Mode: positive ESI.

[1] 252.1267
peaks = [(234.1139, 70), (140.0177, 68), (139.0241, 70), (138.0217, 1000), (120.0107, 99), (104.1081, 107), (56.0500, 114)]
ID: Tentative formulas, best first: C10H22NO4S+ 0.68. The first would be C10H21NO4S as [M+H]+. Assuming C10H22NO4S+: fragment formulas: 138.0217 C3H8NO3S+, 120.0107 C3H6NO2S+, 56.0500 C3H6N+. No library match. It comes off at 549 s.

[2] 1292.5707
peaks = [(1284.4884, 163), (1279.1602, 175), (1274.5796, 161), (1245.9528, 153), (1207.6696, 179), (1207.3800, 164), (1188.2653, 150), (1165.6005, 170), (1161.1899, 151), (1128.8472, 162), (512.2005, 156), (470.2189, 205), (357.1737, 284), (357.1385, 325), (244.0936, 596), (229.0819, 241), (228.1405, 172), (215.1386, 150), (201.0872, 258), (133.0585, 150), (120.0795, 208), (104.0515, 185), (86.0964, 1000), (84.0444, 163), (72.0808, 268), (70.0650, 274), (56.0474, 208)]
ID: Fragments with one fitting formula: 86.0964 C5H12N+, 84.0444 C4H6NO+, 72.0808 C4H10N+, 70.0650 C4H8N+. Commonly read as 86.0964 (leucine or isoleucine immonium), 84.0444 (glutamate or glutamine fragment), 70.0650 (proline immonium), though other structures fit. Formula: undetermined. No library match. It comes off at 755 s.

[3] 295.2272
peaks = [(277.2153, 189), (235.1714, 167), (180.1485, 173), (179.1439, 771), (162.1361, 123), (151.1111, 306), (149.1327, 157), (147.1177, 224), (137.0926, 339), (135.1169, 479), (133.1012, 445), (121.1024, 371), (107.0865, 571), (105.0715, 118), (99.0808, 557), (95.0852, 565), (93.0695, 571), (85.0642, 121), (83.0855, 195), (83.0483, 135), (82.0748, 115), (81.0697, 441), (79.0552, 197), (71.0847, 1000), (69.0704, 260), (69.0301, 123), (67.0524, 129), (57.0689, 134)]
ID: Tentatively the lipid FA 18:3;O (C18H30O3, [M+H]+). It comes off at 901 s.
Peak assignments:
m/z 277.2153 C18H29O2+ (loss of H2O)
m/z 179.1439 C12H19O+ (loss of C6H12O2)
m/z 151.1111 C10H15O+ (loss of C8H16O2)
m/z 149.1327 C11H17+ (loss of C7H14O3)
m/z 147.1177 C11H15+ (loss of C7H16O3)
m/z 135.1169 C10H15+ (loss of C8H16O3)
m/z 133.1012 C10H13+ (loss of C8H18O3)
m/z 99.0808 C6H11O+ (loss of C12H20O2)
m/z 95.0852 C7H11+
m/z 93.0695 C7H9+
m/z 85.0642 C5H9O+
m/z 83.0855 C6H11+
m/z 83.0483 C5H7O+
m/z 81.0697 C6H9+
m/z 79.0552 C6H7+
m/z 71.0847 C5H11+
m/z 69.0704 C5H9+
m/z 57.0689 C4H9+

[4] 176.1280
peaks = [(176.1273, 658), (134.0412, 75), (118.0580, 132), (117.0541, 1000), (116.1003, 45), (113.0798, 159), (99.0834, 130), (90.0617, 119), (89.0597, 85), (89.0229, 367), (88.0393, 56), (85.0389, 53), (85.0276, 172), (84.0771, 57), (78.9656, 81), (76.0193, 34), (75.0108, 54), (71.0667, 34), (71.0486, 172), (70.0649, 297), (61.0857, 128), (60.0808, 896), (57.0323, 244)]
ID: Ion formula probably C8H18NO3+. A better scan would help confirm this. It comes off at 89 s.
Peak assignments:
m/z 176.1273 precursor
m/z 117.0541 C5H9O3+ (loss of C3H9N)
m/z 89.0597 C4H9O2+ (loss of C4H9NO)
m/z 89.0229 C3H5O3+ (loss of C5H13N)
m/z 88.0393 C3H6NO2+ (loss of C5H12O)
m/z 85.0276 C4H5O2+ (loss of C4H13NO)
m/z 71.0486 C4H7O+ (loss of C4H11NO2)
m/z 70.0649 C4H8N+ (loss of C4H10O3)
m/z 60.0808 C3H10N+ (loss of C5H8O3)
Ranked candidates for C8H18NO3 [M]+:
(3-carboxy-3-methoxypropyl)-trimethylazanium, COC(CC[N+](C)(C)C)C(=O)O: 0.10
COC(=O)C(O)CC[N+](C)(C)C (in silico): 0.05
other: 0.85

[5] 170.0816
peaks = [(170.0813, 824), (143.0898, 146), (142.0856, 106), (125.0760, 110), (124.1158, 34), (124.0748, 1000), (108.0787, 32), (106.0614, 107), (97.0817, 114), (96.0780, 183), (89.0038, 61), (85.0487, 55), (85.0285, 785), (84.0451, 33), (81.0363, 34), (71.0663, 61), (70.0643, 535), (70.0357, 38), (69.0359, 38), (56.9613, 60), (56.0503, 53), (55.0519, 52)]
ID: The ion is C8H12NO3+. A better scan would help confirm this. It comes off at 406 s.
Peak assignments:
m/z 170.0813 precursor
m/z 142.0856 C7H12NO2+ (loss of CO)
m/z 124.0748 C7H10NO+ (loss of CH2O2)
m/z 85.0285 C4H5O2+ (loss of C4H7NO)
m/z 70.0643 C4H8N+ (loss of C4H4O3)
m/z 56.0503 C3H6N+ (loss of C5H6O3)
Ranked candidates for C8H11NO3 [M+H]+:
CC1OC(=O)C2CCCN2C1=O: 0.12
other: 0.88

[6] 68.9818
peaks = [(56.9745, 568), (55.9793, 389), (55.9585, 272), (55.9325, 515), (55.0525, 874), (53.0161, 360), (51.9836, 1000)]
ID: Likely inorganic or metal-containing ion. It comes off at 64 s.

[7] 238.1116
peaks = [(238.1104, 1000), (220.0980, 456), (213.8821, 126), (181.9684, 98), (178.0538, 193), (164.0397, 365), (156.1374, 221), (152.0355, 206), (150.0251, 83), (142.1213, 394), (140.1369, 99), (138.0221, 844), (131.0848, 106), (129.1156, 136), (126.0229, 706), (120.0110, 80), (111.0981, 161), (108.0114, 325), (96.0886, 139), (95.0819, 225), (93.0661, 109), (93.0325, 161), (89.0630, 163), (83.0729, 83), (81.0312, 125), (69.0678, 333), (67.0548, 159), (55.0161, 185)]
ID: Ion formula probably C9H20NO4S+. The call may need more than this one scan. It comes off at 508 s.

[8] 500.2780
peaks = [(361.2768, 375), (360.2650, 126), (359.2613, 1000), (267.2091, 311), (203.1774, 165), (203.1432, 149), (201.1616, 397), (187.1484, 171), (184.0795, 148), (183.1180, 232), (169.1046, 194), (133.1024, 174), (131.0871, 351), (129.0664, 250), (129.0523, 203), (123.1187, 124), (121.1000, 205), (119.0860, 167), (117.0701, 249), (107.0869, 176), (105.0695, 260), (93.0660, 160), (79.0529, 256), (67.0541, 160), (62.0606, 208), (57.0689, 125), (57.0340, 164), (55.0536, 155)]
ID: The ion is C25H43NO7P+. A better scan would help confirm this. It comes off at 828 s.

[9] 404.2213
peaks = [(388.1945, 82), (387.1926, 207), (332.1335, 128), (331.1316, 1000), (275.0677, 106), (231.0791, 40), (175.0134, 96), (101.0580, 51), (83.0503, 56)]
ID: Likely metal adduct ion. It comes off at 861 s.

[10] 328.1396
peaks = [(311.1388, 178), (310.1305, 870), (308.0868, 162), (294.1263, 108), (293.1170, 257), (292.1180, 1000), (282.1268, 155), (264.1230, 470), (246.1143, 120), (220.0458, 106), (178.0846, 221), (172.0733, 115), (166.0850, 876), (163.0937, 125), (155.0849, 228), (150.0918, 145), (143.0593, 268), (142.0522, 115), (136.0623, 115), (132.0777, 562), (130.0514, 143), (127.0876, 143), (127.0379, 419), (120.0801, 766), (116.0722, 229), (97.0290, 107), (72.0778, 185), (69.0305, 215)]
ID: Likely formula C15H21NO7 ([M+H]+, ion C15H22NO7+). It comes off at 369 s.

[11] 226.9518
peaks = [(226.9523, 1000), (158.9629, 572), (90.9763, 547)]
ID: Probably not a sample metabolite as such: salt cluster ion, C3HO4F3Na3+. It comes off at 67 s.

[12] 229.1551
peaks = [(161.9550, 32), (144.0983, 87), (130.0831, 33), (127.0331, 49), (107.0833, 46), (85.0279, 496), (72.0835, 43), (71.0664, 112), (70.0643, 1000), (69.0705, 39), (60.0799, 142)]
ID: Ion formula probably C11H21N2O3+. The call may need more than this one scan. It comes off at 418 s.
Peak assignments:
m/z 85.0279 C4H5O2+ (loss of C7H16N2O)
m/z 70.0643 C4H8N+ (loss of C7H13NO3)
m/z 60.0799 C3H10N+ (loss of C8H11NO3)

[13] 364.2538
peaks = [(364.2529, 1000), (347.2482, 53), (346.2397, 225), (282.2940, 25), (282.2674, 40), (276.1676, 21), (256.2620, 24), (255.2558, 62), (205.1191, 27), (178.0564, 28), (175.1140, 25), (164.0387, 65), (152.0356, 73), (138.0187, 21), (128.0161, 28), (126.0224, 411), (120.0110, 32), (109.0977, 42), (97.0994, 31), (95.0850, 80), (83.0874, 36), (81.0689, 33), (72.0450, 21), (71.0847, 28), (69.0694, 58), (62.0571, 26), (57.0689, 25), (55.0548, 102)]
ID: Ion formula probably C18H38NO4S+. Likely class: Fatty Acyls. It comes off at 891 s.
Peak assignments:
m/z 364.2529 precursor
m/z 346.2397 C18H36NO3S+ (loss of H2O)
m/z 128.0161 C5H6NOS+
m/z 126.0224 C2H8NO3S+
m/z 120.0110 C3H6NO2S+
m/z 95.0850 C7H11+
m/z 81.0689 C6H9+
m/z 72.0450 C3H6NO+
m/z 71.0847 C5H11+
m/z 69.0694 C5H9+
m/z 57.0689 C4H9+
m/z 55.0548 C4H7+
Ranked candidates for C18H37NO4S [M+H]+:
Tau-C16:0, CCCCCCCCCCCCCCCC(=O)NCCS(=O)(=O)O: 0.24
other: 0.76

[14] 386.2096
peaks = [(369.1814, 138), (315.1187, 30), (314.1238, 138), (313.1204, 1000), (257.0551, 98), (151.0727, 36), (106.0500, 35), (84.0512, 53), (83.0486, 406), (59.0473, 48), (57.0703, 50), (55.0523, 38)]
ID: Precursor loses NH3 to 369.1814. Tentative formulas, best first: C19H33NO5P+ 0.58. Assuming C19H33NO5P+: assigned ions: 369.1814 C19H30O5P+, 313.1204 C15H22O5P+, 83.0486 C5H7O+, 57.0703 C4H9+. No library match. It comes off at 885 s.

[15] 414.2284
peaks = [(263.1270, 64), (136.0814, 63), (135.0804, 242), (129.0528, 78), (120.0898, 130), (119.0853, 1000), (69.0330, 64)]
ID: Likely formula C24H28O5 ([M+NH4]+, ion C24H32NO5+). It comes off at 899 s.
Peak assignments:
m/z 263.1270 C15H19O4+ (loss of C9H13NO)
m/z 135.0804 C9H11O+
m/z 119.0853 C9H11+
m/z 69.0330 C4H5O+

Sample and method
Organism listed for the study: Homo sapiens
Instrument: 6545 Q-TOF LC/MS
Study: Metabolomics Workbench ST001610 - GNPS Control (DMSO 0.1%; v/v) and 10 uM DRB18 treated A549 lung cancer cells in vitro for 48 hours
